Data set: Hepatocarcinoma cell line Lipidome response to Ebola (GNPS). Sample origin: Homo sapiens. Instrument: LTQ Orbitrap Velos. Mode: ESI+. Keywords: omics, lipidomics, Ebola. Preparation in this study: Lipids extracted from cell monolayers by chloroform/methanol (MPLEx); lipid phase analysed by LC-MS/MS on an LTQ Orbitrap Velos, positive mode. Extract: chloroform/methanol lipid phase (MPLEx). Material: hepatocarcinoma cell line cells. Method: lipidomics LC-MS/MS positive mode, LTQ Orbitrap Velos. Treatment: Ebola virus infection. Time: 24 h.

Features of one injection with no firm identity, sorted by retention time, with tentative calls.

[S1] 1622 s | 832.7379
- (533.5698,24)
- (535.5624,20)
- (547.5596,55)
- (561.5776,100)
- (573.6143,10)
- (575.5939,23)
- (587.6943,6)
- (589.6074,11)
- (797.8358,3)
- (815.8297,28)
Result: The ion is C52H98NO6+. A better scan would help confirm this.

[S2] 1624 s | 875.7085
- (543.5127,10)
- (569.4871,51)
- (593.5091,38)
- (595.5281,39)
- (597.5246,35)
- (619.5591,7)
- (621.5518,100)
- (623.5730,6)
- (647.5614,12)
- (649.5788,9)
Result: The ion is C55H96NaO6+. A better scan would help confirm this.

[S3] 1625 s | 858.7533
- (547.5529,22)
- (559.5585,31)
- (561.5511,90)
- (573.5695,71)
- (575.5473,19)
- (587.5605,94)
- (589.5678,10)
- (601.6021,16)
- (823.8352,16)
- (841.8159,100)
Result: Tentative composition C54H100NO6+. A better scan would help confirm this.

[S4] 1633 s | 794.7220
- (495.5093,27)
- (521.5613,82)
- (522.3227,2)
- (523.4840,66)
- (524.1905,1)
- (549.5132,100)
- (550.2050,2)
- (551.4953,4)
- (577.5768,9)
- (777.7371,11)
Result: Tentative composition C49H96NO6+.

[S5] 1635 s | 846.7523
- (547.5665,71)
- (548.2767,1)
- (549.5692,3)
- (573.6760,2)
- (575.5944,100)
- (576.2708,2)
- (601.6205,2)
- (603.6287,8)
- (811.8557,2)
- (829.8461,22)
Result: Tentative composition C53H100NO6+. A better scan would help confirm this.

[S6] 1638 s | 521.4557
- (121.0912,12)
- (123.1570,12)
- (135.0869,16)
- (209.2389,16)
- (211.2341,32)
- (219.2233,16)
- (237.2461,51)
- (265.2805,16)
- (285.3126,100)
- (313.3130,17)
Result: Tentative composition C33H61O4+. A better scan would help confirm this. Some main peaks are unassigned, so the spectrum may be mixed.

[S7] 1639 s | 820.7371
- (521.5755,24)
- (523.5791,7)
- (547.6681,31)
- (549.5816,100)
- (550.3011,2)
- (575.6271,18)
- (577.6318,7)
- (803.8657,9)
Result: The ion is C51H98NO6+. A better scan would help confirm this.

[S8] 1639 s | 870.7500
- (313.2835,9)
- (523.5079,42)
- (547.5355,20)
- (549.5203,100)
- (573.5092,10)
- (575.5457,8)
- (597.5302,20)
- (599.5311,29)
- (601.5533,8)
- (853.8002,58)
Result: Tentative composition C55H100NO6+. A better scan would help confirm this.

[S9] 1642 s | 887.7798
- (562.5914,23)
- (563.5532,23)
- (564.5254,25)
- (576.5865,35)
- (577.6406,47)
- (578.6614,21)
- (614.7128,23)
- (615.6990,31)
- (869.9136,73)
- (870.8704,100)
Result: The ion is C55H103N2O6+. This ion alone may not settle the call.

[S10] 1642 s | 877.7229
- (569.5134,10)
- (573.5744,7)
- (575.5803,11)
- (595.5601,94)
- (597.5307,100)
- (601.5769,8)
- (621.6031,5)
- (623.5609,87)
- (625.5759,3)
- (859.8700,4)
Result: The ion is C55H98NaO6+. A better scan would help confirm this.

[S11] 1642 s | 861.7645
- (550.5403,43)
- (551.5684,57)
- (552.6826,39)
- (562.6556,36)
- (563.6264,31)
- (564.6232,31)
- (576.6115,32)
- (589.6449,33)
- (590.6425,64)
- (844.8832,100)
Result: Tentative composition C53H101N2O6+. This ion alone may not settle the call.

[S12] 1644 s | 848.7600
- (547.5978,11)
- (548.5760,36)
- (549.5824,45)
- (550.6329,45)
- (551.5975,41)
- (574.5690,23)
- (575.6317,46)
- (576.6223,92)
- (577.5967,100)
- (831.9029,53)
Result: Tentative composition C53H100NO6+. The selected precursor is its M+2 isotope peak.

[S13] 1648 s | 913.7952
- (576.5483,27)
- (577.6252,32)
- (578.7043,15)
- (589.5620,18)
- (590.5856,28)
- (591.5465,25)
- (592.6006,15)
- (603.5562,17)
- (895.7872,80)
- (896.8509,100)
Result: Tentative composition C57H105N2O6+. This ion alone may not settle the call. Estimated probability 0.66.
Annotated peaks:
  590.5856 C39H76NO2+
  591.5465 C37H71N2O3+
  603.5562 C36H75O6+
  895.7872 C57H103N2O5+ loss of H2O

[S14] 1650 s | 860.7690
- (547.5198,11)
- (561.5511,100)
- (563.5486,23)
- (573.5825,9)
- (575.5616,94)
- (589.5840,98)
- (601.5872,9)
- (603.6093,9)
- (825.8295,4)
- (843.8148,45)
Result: Tentative composition C54H102NO6+. A better scan would help confirm this.

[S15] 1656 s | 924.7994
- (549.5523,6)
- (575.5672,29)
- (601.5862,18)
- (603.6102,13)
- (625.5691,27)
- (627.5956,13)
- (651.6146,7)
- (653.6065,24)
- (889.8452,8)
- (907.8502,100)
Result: Tentative composition C59H106NO6+.

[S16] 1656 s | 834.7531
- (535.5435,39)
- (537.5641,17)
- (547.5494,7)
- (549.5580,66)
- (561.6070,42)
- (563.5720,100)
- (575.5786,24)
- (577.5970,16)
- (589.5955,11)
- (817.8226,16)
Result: Tentative composition C52H100NO6+.

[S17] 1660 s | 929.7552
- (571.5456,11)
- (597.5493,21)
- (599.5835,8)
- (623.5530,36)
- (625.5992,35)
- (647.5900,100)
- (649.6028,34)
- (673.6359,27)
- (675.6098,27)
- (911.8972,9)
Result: The ion is C59H102NaO6+. A better scan would help confirm this.

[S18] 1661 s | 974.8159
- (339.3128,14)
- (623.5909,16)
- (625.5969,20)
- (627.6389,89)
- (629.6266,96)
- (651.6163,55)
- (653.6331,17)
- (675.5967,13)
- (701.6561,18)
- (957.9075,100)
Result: Tentative composition C63H108NO6+.

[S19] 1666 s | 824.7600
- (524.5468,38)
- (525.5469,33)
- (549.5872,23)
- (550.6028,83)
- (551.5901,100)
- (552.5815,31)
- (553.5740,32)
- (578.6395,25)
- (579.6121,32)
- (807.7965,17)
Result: Tentative composition C51H100NO6+. The selected precursor is its M+2 isotope peak.

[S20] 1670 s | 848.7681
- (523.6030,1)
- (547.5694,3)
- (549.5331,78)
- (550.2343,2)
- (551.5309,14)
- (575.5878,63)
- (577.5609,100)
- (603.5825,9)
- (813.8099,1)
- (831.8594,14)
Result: Tentative composition C53H102NO6+.

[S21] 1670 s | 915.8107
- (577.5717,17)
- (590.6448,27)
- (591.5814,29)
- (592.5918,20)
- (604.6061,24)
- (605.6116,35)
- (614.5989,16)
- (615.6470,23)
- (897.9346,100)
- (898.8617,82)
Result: Tentative composition C57H107N2O6+. This ion alone may not settle the call.

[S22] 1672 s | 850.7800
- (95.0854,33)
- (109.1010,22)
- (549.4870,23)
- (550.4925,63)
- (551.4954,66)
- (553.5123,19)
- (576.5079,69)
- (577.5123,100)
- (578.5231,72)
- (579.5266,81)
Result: Tentative composition C53H102NO6+. The selected precursor is its M+2 isotope peak.

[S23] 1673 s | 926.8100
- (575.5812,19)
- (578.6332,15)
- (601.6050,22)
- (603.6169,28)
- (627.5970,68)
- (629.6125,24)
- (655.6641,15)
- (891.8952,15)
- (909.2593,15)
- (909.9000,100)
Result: Tentative composition C59H106NO6+. The selected precursor is its M+2 isotope peak.

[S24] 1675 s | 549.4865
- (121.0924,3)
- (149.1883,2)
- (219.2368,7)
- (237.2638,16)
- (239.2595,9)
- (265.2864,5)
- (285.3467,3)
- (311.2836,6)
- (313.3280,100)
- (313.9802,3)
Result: The ion is C35H65O4+. A better scan would help confirm this. Some main peaks are unassigned, so the spectrum may be mixed.

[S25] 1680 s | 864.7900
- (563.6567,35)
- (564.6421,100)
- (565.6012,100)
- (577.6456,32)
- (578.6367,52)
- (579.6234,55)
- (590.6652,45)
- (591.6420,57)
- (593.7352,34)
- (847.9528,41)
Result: Tentative composition C54H104NO6+. The selected precursor is its M+2 isotope peak.

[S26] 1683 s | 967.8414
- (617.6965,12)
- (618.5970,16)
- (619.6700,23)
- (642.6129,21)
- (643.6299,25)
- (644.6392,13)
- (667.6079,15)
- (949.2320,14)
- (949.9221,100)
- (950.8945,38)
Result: Tentative composition C61H111N2O6+. This ion alone may not settle the call.

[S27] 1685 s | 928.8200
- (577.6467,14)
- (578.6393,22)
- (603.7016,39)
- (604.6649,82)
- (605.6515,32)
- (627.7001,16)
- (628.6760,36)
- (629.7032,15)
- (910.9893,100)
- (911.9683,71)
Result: Tentative composition C59H108NO6+. The selected precursor is its M+2 isotope peak.

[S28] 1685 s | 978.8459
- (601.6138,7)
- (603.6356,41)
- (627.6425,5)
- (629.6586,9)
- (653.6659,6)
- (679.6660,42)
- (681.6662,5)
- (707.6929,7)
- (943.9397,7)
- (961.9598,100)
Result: Tentative composition C63H112NO6+. Some main peaks are unassigned, so the spectrum may be mixed.

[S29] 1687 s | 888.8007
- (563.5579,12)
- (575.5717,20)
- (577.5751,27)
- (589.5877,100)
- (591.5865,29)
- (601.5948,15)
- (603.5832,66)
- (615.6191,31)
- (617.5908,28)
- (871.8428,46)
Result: Tentative composition C56H106NO6+. A better scan would help confirm this.

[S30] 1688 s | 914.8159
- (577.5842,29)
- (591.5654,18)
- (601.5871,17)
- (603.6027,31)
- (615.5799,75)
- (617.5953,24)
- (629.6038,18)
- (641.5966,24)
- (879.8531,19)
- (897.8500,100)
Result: Tentative composition C58H108NO6+.
